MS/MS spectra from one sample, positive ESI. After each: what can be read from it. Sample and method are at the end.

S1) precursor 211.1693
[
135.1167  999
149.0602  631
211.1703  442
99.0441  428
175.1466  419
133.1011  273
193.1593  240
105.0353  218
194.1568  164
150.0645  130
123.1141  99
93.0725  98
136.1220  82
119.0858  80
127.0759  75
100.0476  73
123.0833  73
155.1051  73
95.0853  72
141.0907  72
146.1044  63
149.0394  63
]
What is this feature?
Ion C13H23O2+, likely [M+H]+ of C13H22O2; structure open. A better scan would help confirm this. Retention 3.7 min.

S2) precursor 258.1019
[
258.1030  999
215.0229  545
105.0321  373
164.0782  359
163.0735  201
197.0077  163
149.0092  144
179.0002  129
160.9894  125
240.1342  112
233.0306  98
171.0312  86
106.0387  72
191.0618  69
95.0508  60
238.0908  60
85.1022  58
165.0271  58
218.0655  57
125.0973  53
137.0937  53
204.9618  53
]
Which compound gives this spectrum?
Reads as calcium adduct ion (CaC10H20NO4+). Retention 3.9 min.

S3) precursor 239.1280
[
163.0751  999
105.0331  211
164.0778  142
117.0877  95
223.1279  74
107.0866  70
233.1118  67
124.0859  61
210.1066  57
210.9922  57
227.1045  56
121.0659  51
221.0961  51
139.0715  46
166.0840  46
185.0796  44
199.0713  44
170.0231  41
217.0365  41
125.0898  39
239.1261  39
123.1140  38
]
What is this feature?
Peaks explained: 163.0751 C10H11O2+, 105.0331 C7H5O+. Ion C13H19O4+, likely [M+H]+ of C13H18O4; structure open. Likely class: Benzene and substituted derivatives. Retention 3.8 min.
Candidates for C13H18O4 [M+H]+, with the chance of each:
- 1-(2-hydroxypropoxy)propan-2-yl benzoate, CC(O)COCC(C)OC(=O)c1ccccc1: 0.21
- 1-(1-hydroxypropan-2-yloxy)propan-2-yl benzoate, CC(CO)OCC(C)OC(=O)c1ccccc1: 0.07
- something else: 0.72

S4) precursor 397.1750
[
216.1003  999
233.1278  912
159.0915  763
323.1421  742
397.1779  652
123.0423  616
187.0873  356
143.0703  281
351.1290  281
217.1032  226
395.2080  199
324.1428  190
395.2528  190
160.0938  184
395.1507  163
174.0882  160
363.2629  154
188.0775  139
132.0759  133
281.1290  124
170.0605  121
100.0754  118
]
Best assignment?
Fragment formulas: 233.1278 C13H17N2O2+, 159.0915 C10H11N2+. Ion C22H25N2O5+, likely [M+H]+ of C22H24N2O5; structure open. Retention 3.9 min.
Candidates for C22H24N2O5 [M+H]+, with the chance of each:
- CCOC(=O)C(Cc1cc2ccccc2[nH]1)NC(=O)CCc1ccc(O)c(O)c1: 0.37
- CCOC(=O)C(Cn1ccc2ccccc21)NC(=O)CCc1ccc(O)c(O)c1: 0.11
- something else: 0.52

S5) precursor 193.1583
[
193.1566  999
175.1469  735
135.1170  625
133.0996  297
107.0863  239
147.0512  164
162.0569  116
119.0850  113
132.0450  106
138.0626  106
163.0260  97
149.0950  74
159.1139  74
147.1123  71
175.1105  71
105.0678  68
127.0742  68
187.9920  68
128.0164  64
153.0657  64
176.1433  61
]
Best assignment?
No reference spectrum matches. No confident formula. Losses from the precursor: H2O to 175.1469. Fragments with one fitting formula: 135.1170 C10H15+, 119.0850 C9H11+, 107.0863 C8H11+. Retention 3.8 min.

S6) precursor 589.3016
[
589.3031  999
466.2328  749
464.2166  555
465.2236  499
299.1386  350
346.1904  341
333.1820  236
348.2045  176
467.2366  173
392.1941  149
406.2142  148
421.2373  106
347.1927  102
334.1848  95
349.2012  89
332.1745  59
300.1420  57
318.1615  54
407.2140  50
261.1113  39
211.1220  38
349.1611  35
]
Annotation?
Fragment formulas: 466.2328 C26H32N3O5+, 464.2166 C26H30N3O5+. Ion C33H41N4O6+, likely [M+H]+ of C33H40N4O6; structure open. Likely class: Tetrapyrroles and derivatives. Retention 4.0 min.
Candidates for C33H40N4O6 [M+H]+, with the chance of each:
- CC=C1C(=CC2=NC(=Cc3[nH]c(CC4NC(=O)C(CC)=C4C)c(C)c3CCC(=O)O)C(CCC(=O)O)=C2C)NC(=O)C1C (in silico): 0.13
- something else: 0.87

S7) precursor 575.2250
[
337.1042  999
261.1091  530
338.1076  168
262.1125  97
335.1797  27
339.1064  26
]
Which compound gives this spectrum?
Ion formula probably C31H36NaO9+. Retention 3.9 min.

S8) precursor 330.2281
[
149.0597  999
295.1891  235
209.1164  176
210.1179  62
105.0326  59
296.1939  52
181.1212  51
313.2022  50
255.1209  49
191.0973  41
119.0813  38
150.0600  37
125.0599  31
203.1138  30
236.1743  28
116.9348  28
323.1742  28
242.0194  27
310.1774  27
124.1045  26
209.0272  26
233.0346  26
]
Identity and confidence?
Ion formula probably C17H32NO5+. A better scan would help confirm this. Retention 3.7 min.

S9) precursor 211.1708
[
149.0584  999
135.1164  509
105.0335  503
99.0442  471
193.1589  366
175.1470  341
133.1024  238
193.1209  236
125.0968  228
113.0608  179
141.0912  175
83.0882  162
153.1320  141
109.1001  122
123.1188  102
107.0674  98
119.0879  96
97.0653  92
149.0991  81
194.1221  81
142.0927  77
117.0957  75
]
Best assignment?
Assigned ions: 135.1164 C10H15+, 99.0442 C5H7O2+. Ion C13H23O2+, likely [M+H]+ of C13H22O2; structure open. Retention 3.8 min.

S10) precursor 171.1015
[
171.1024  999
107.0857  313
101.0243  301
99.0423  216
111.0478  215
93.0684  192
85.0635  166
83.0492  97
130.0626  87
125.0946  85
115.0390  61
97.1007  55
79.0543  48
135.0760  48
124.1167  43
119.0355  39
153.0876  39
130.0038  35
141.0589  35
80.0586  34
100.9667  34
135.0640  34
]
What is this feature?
The ion is C9H15O3+. A better scan would help confirm this. Retention 3.9 min.

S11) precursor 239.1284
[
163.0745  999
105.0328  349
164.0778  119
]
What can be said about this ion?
Ion C13H19O4+, likely [M+H]+ of C13H18O4; structure open. Likely class: Benzene and substituted derivatives. A better scan would help confirm this. Retention 3.8 min.
Candidates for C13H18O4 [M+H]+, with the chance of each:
- 1-(2-hydroxypropoxy)propan-2-yl benzoate, CC(O)COCC(C)OC(=O)c1ccccc1: 0.17
- 1-(1-hydroxypropan-2-yloxy)propan-2-yl benzoate, CC(CO)OCC(C)OC(=O)c1ccccc1: 0.08
- 2-(2-hydroxypropoxy)propyl benzoate, CC(O)COC(C)COC(=O)c1ccccc1: 0.08
- 3-(3-hydroxypropoxy)propyl benzoate, O=C(OCCCOCCCO)c1ccccc1: 0.05
- 2-(1-hydroxypropan-2-yloxy)propyl benzoate, CC(CO)OC(C)COC(=O)c1ccccc1: 0.04
- something else: 0.58

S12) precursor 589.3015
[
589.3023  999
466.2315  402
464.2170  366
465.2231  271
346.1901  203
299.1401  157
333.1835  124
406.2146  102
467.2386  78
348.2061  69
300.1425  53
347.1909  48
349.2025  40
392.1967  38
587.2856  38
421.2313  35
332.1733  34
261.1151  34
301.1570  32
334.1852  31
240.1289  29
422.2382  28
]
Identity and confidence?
Ion C33H41N4O6+, likely [M+H]+ of C33H40N4O6; structure open. Likely class: Tetrapyrroles and derivatives. Retention 3.9 min.
Candidates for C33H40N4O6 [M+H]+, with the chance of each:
- CC=C1C(=CC2=NC(=Cc3[nH]c(CC4NC(=O)C(CC)=C4C)c(C)c3CCC(=O)O)C(CCC(=O)O)=C2C)NC(=O)C1C (in silico): 0.13
- something else: 0.87

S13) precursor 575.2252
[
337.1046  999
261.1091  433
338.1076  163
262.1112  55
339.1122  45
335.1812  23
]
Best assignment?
Ion formula probably C31H36NaO9+. Retention 3.9 min.

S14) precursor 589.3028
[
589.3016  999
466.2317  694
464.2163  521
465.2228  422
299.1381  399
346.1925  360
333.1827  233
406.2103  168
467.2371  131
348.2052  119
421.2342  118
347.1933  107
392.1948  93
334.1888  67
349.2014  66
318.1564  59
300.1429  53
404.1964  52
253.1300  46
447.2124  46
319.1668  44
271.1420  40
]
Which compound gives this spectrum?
Ion C33H41N4O6+, likely [M+H]+ of C33H40N4O6; structure open. Likely class: Tetrapyrroles and derivatives. Retention 4.0 min.
Candidates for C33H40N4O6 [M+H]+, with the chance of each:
- CC=C1C(=CC2=NC(=Cc3[nH]c(CC4NC(=O)C(CC)=C4C)c(C)c3CCC(=O)O)C(CCC(=O)O)=C2C)NC(=O)C1C (in silico): 0.13
- something else: 0.87

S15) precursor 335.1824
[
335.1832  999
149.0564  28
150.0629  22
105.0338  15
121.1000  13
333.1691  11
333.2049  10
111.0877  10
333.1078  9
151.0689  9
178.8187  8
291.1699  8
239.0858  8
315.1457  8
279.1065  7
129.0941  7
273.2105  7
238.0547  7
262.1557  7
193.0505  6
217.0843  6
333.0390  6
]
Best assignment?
Ion formula probably C17H28NaO5+. Another ion of the same compound would help confirm this. Retention 3.7 min.

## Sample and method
Sample origin: Homo sapiens
Instrument: maXis
Preparation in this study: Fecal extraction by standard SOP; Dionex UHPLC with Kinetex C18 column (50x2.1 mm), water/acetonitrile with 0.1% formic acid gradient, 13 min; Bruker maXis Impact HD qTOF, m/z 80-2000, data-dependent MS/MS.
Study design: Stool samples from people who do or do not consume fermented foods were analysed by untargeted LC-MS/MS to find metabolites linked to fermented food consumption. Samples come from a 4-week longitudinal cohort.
Material: feces
Data set: Danone fermentation study
Tags: fecal, fermentation, fermented foods
